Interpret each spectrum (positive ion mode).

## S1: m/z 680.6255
strong (>30%): 262.254 [C18H32N+] 280.264 [C18H34NO+] 298.275 [C18H36NO2+] 662.613 [C42H80NO4+ (loss of H2O)] 663.620
medium (5-30%): 263.258 316.287 [C18H38NO3+] 644.608 677.420 680.621 [C42H82NO5+ (precursor)]
Annotation: A weak lead: Cer 42:2;O4, C42H81NO5, [M+H]+. Confidence 0.61. RT = 738 s

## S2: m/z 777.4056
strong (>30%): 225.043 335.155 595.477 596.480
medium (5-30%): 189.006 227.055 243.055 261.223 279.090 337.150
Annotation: No confident match or formula. RT = 744 s

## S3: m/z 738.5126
strong (>30%): 148.998 595.476 [C39H63O4+] 617.458 [C34H66O7P+]
medium (5-30%): 121.102 [C9H13+] 167.008 465.242 [C25H38O6P+] 596.482 618.462 635.467
weak (<5%): 483.251 [C25H40O7P+]
Annotation: Ion formula probably C41H73NO8P+. Confidence 0.84. RT = 751 s

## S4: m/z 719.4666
strong (>30%): 148.997 [C2H7NaO4P+] 571.475 [C37H63O4+] 593.457 595.474 [C37H64NaO4+] 597.490 [C37H66NaO4+] 719.466 [C39H69NaO8P+ (precursor)]
medium (5-30%): 261.221 [C18H29O+] 335.260 [C21H35O3+] 594.461 596.479
Annotation: Ion formula probably C39H69NaO8P+. Confidence 0.68. RT = 761 s.
Chance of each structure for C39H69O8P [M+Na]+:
  CCC=CCC=CCC=CCCCCCCCC(=O)OC(COC(=O)CCCCCCCC=CCCCCCC)COP(=O)(O)OCC (30%)
  none of these (70%)

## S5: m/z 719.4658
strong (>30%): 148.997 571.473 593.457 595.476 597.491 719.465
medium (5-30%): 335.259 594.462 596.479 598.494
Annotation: Ion formula probably C39H69NaO8P+. RT = 763 s

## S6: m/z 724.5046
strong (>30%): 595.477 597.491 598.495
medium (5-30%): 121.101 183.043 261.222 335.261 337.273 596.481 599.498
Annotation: C41H72O8P+; most likely C41H71O8P as [M+H]+. No structure assigned. The selected precursor is its M+1 isotope peak. Confidence 0.71. RT = 763 s

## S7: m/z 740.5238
strong (>30%): 148.997 597.492 [C39H65O4+] 619.473 [C34H68O7P+]
medium (5-30%): 121.102 [C9H13+] 167.008 465.241 467.255 [C25H40O6P+] 595.475 [C39H63O4+] 598.491 [C35H69NO4P+] 617.458 [C34H66O7P+]
Annotation: Ion formula probably C41H75NO8P+. Confidence 0.88. RT = 767 s

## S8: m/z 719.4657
strong (>30%): 597.490 [C37H66NaO4+]
medium (5-30%): 148.998 [C2H7NaO4P+] 261.221 263.235 335.259 [C21H35O3+] 337.274 593.456 595.475 598.494 719.464 [C39H69NaO8P+ (precursor)]
Annotation: C39H69NaO8P+; most likely C39H69O8P as [M+Na]+. No structure assigned. This scan alone may not settle the call. Confidence 0.74. RT = 770 s

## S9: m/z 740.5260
strong (>30%): 148.997 597.490 619.472 [C34H68O7P+]
medium (5-30%): 167.008 465.237 595.475 [C39H63O4+] 598.491 617.456 [C34H66O7P+] 618.461 620.473
Annotation: Ion formula probably C41H75NO8P+. This ion alone may not settle the call. Confidence 0.64. RT = 770 s

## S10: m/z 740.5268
strong (>30%): 148.997 597.490 619.472 [C34H68O7P+]
medium (5-30%): 167.008 465.238 467.255 [C25H40O6P+] 595.475 [C39H63O4+] 598.491 617.458 [C34H66O7P+] 620.477
Annotation: Ion formula probably C41H75NO8P+. This ion alone may not settle the call. Confidence 0.56. RT = 771 s

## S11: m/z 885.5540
strong (>30%): 547.235 [C33H31N4O4+] 607.255 [C35H35N4O6+] 608.260 885.556 [C55H73N4O6+ (precursor)]
medium (5-30%): 166.097 [C8H12N3O+] 548.238 579.265 [C34H35N4O5+] 606.248 609.262
weak (<5%): 549.244
Annotation: C55H73N4O6+; most likely C55H72N4O6 as [M+H]+. No structure assigned. Likely class: Tetrapyrroles and derivatives. Confidence 0.90. RT = 778 s.
Chance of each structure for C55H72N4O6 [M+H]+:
  C=CC1=C(C)C2=NC1=CC1=NC(=C(CC)C1=CO)C=c1[nH]c3c(c1C)C(=O)C(C(=O)OC)C=3C1=NC(=C2)C(C)C1CCC(=O)OCC=C(C)CCCC(C)CCCC(C)CCCC(C)C (30%)
  C=CC1=C(C)C2=NC1=CC1=NC(=CC3=NC4=C(C5=NC(=C2)C(C)C5CCC(=O)OCC=C(C)CCCC(C)CCCC(C)CCCC(C)C)C(O)(C(=O)OC)C(=O)C4=C3C)C(CC)=C1C (7%)
  C=CC1=C2C=C3N=C(C=c4[nH]c5c(c4C)C(=O)C(C(=O)OC)C=5C4=NC(=CC(=N2)C1=CO)C(C)C4CCC(=O)OCC=C(C)CCCC(C)CCCC(C)CCCC(C)C)C(CC)=C3C (4%)
  none of these (59%)

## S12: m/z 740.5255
strong (>30%): 148.997 597.489 619.471 [C34H68O7P+]
medium (5-30%): 167.007 465.239 467.256 [C25H40O6P+] 595.470 598.493 617.453 [C34H66O7P+] 618.459
Annotation: C41H75NO8P+; most likely C41H71O8P as [M+NH4]+. No structure assigned. This ion alone may not settle the call. Confidence 0.83. RT = 780 s

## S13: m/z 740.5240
strong (>30%): 148.997 597.488 619.472 [C34H68O7P+]
medium (5-30%): 167.008 465.238 467.255 [C25H40O6P+] 595.473 598.496 [C35H69NO4P+] 617.454 [C34H66O7P+] 620.474
Annotation: C41H75NO8P+; most likely C41H71O8P as [M+NH4]+. No structure assigned. This ion alone may not settle the call. Confidence 0.85. RT = 782 s

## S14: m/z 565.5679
strong (>30%): 282.279 [C18H36NO+] 310.310 [C20H40NO+]
medium (5-30%): 281.294 [C18H37N2+] 283.283 299.305 [C18H39N2O+] 309.325 [C20H41N2+] 311.313 327.337 [C20H43N2O+] 328.338 565.568 [C36H73N2O2+ (precursor)]
Annotation: Likely N-[2-(hexadecanoylamino)ethyl]octadecanamide, CCCCCCCCCCCCCCCCCC(=O)NCCNC(=O)CCCCCCCCCCCCCCC or a close isomer (C36H72N2O2, [M+H]+). Confidence 0.73. RT = 785 s.
Chance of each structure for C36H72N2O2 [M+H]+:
  N-[2-(hexadecanoylamino)ethyl]octadecanamide, CCCCCCCCCCCCCCCCCC(=O)NCCNC(=O)CCCCCCCCCCCCCCC (73%)
  none of these (27%)

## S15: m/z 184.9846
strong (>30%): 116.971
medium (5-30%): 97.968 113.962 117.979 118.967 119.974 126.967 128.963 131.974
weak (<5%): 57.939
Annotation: Reads as inorganic or metal-containing ion. Confidence 0.80. RT = 793 s

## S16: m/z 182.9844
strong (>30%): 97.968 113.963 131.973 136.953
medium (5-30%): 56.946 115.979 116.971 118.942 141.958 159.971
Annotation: Reads as inorganic or metal-containing ion. Confidence 0.80. RT = 805 s

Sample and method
Source given for the study: food metagenome
Acquired on: maXis
Sample metadata: food type: Broccoli_raw; extract: ethanol; method: C18 RP-UHPLC, positive mode, Bruker maXis Impact; setting: food; material: Garden Broccoli from heirloom seeds
Data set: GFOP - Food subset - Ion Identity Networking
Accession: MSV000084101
